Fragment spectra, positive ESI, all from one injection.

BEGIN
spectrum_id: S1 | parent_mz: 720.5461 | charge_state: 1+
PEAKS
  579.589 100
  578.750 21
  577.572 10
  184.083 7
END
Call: Ion formula probably C39H77NO8P+. What was isolated is the M+2 isotope of that ion. Retention 21.2 min.

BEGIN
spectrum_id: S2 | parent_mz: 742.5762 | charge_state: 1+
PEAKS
  404.294 16 = C21H43NO4P+
  390.279 13 = C20H41NO4P+
  379.322 7 = C24H43O3+
  378.278 12 = C19H41NO4P+
  367.322 12 = C23H43O3+
  365.307 74 = C23H41O3+
  353.307 92 = C22H41O3+
  339.291 100 = C21H39O3+
  337.276 18 = C21H37O3+
  325.275 10 = C20H37O3+
  121.102 6 = C9H13+
  109.102 7 = C8H13+
  97.101 7 = C7H13+
  95.086 10 = C7H11+
END
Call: Ion formula probably C42H81NO7P+. Retention 22.8 min.

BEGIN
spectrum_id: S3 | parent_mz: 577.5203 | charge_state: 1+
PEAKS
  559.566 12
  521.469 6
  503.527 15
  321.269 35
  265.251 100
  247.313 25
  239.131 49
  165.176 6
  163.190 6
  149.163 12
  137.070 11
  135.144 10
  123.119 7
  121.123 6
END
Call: Ion formula probably C37H69O4+. This scan alone may not settle the call. Some main peaks are unassigned, so the spectrum may be mixed. Retention 21.1 min.

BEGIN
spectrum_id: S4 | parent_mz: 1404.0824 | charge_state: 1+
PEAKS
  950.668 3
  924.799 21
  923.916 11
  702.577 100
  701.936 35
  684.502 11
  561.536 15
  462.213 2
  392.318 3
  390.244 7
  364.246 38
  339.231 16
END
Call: Ion formula probably C78H153N2O14P2+. Another ion of the same compound would help confirm this. Some main peaks are unassigned, so the spectrum may be mixed. Retention 22.1 min.

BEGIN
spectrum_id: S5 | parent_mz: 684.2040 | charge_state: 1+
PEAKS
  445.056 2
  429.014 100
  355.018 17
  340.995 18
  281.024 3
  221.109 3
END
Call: Reads as siloxane background ion. This scan alone may not settle the call. (p = 0.93). Retention 22.0 min.

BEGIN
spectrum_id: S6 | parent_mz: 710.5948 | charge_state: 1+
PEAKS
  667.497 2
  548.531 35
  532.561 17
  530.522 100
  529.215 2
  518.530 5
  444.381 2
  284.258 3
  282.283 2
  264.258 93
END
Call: Ion formula probably C42H80NO7+. This scan alone may not settle the call. Retention 21.3 min.

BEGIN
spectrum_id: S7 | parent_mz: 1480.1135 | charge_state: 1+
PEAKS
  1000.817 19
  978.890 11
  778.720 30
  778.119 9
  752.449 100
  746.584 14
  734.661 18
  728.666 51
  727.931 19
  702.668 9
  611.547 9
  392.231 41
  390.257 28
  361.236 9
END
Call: Ion formula probably C84H157N2O14P2+. Another ion of the same compound would help confirm this. Some main peaks are unassigned, so the spectrum may be mixed. Retention 22.2 min.

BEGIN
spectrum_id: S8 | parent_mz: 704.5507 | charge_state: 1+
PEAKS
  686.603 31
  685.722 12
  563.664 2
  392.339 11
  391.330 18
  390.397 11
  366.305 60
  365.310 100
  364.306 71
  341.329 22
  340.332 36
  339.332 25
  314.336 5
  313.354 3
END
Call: Ion formula probably C39H77NO7P+. What was isolated is the M+2 isotope of that ion. Retention 22.0 min.

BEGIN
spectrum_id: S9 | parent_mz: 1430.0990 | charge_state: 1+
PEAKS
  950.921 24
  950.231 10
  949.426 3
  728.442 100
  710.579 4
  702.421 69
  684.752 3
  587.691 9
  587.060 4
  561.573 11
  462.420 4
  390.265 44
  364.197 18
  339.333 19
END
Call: The ion is C78H156N2NaO14P2+. Another ion of the same compound would help confirm this. Some main peaks are unassigned, so the spectrum may be mixed. Retention 22.1 min.

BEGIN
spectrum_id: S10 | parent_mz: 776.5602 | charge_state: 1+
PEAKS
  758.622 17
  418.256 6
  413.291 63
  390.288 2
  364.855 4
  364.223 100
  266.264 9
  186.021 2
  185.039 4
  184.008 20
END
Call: The ion is C45H79NO7P+. This scan alone may not settle the call. Retention 21.2 min.

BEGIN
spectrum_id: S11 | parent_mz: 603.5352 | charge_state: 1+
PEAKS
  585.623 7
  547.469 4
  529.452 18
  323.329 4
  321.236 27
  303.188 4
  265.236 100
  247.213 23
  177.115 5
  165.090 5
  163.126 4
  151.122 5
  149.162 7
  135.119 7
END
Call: Ion formula probably C39H71O4+. This scan alone may not settle the call. Some main peaks are unassigned, so the spectrum may be mixed. Retention 21.2 min.

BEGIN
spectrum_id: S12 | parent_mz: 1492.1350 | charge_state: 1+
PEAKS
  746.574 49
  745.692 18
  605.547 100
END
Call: Ion formula probably C82H161N2O16P2+. Another ion of the same compound would help confirm this. Some main peaks are unassigned, so the spectrum may be mixed. Retention 22.6 min.

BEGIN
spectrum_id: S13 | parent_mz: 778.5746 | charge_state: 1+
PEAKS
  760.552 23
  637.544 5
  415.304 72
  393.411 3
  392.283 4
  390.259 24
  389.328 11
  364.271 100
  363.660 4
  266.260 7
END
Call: Ion formula probably C45H81NO7P+. This scan alone may not settle the call. Retention 21.9 min.

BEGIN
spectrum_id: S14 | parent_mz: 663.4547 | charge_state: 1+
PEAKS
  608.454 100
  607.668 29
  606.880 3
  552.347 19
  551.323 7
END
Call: The ion is C42H64O4P+. This scan alone may not settle the call. Some main peaks are unassigned, so the spectrum may be mixed. Retention 22.5 min.

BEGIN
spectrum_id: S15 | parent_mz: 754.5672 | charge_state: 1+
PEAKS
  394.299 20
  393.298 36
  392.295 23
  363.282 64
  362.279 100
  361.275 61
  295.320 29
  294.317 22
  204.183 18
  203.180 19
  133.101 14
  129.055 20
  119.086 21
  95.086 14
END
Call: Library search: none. Formula: undetermined. Low-mass fragments fit 133.101 C10H13+, 129.055 C6H9O3+, 119.086 C9H11+, 95.086 C7H11+. Retention 22.1 min.

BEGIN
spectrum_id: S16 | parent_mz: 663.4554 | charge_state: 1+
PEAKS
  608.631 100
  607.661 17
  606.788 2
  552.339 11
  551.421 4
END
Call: The ion is C42H64O4P+. This scan alone may not settle the call. Some main peaks are unassigned, so the spectrum may be mixed. Retention 21.4 min.

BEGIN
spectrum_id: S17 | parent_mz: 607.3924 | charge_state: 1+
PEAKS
  551.330 24 = C34H48O4P+ (C4H8 lost)
  495.267 100 = C30H40O4P+
  439.205 25 = C26H32O4P+
  383.142 3
END
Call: Likely formula C38H55O4P ([M+H]+, ion C38H56O4P+). (p = 0.88). Retention 21.4 min.
Candidates for C38H55O4P [M+H]+, with the chance of each: 16% CC(C)(C)c1ccc(OP(=O)(Oc2ccc(C(C)(C)C)cc2C(C)(C)C)Oc2ccc(C(C)(C)C)cc2C(C)(C)C)cc1 (in silico); 4% (2-tert-butylphenyl) bis(2,4-ditert-butylphenyl) phosphate, CC(C)(C)c1ccc(OP(=O)(Oc2ccccc2C(C)(C)C)Oc2ccc(C(C)(C)C)cc2C(C)(C)C)c(C(C)(C)C)c1; 80% something else

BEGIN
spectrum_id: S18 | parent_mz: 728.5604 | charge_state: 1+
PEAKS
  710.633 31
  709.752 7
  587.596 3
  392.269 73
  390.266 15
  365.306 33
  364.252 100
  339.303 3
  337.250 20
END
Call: The ion is C41H79NO7P+. Retention 22.6 min.

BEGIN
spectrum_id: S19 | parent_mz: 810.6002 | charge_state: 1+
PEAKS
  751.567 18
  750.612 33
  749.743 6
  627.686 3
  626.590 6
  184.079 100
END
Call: Ion formula probably C46H85NO8P+. Some main peaks are unassigned, so the spectrum may be mixed. Retention 21.0 min.

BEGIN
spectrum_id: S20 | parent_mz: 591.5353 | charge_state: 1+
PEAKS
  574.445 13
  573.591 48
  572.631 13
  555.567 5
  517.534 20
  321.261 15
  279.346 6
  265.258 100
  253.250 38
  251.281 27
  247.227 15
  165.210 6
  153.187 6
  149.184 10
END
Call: Ion formula probably C38H71O4+. Some main peaks are unassigned, so the spectrum may be mixed. Retention 22.0 min.

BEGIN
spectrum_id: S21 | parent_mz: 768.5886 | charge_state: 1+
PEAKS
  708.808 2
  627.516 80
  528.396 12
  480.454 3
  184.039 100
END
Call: Ion formula probably C42H84NNaO7P+. This scan alone may not settle the call. Retention 20.9 min.

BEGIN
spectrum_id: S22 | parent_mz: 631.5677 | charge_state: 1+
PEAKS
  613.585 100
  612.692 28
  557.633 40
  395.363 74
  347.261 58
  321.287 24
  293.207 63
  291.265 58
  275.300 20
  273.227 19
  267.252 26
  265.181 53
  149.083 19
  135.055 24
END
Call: The ion is C41H75O4+. This scan alone may not settle the call. Some main peaks are unassigned, so the spectrum may be mixed. Retention 22.8 min.

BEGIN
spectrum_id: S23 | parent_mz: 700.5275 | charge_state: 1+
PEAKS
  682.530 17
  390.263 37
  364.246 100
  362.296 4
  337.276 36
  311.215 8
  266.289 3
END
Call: The ion is C39H75NO7P+. This scan alone may not settle the call. Retention 20.9 min.

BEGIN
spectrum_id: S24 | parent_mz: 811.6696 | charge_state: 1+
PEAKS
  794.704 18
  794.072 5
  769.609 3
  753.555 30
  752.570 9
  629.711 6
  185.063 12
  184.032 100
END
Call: Tentatively the lipid SM 42:3;O2 (C47H91N2O6P, [M+H]+). This scan alone may not settle the call. (p = 0.67). Retention 22.5 min.

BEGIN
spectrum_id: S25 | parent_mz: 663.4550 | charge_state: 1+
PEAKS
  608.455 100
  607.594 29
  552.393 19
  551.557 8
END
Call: The ion is C42H64O4P+. This scan alone may not settle the call. Some main peaks are unassigned, so the spectrum may be mixed. Retention 22.0 min.

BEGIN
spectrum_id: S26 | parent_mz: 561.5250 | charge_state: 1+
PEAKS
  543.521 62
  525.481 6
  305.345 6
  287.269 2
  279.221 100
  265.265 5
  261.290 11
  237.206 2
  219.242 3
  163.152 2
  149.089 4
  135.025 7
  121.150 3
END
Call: Ion formula probably C37H69O3+. This scan alone may not settle the call. Some main peaks are unassigned, so the spectrum may be mixed. Retention 22.1 min.

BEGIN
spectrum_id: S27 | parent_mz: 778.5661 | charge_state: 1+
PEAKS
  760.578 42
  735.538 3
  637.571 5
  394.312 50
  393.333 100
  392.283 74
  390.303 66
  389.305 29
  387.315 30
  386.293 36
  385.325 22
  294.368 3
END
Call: Ion formula probably C45H79NO7P+. What was isolated is the M+2 isotope of that ion. (p = 0.51). Retention 21.8 min.

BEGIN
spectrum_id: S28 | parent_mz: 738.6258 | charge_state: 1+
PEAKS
  576.573 3
  560.578 5 = C38H74NO+
  558.562 2
  312.327 2
  292.301 2
  282.280 10 = C18H36NO+
  267.289 2
  266.285 3
  264.269 100 = C18H34N+
  252.269 11 = C17H34N+
  236.238 9 = C16H30N+
END
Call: Probably HexCer 38:1;O2, C44H85NO8, as [M+H-H2O]+. (p = 0.81). Retention 22.8 min.

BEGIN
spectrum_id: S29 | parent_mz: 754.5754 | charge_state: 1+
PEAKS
  736.536 7
  613.552 100
  418.303 4
  390.281 34 = C27H36NO+
  365.327 10
END
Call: Probably LPE 38:4, C43H80NO7P, as [M+H]+. (p = 0.73). Retention 22.4 min.

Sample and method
Sample origin: Homo sapiens
Mass spectrometer: LTQ Orbitrap Velos
Preparation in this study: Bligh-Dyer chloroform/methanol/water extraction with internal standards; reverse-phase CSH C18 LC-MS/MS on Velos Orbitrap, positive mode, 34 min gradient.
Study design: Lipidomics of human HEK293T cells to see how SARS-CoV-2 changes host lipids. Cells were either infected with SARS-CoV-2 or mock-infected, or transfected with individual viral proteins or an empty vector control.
Treatment: SARS-CoV-2 infection (USA-WA1/2020)
Time: 24 h
Material: cells
Strain: HEK293T-ACE2
Title: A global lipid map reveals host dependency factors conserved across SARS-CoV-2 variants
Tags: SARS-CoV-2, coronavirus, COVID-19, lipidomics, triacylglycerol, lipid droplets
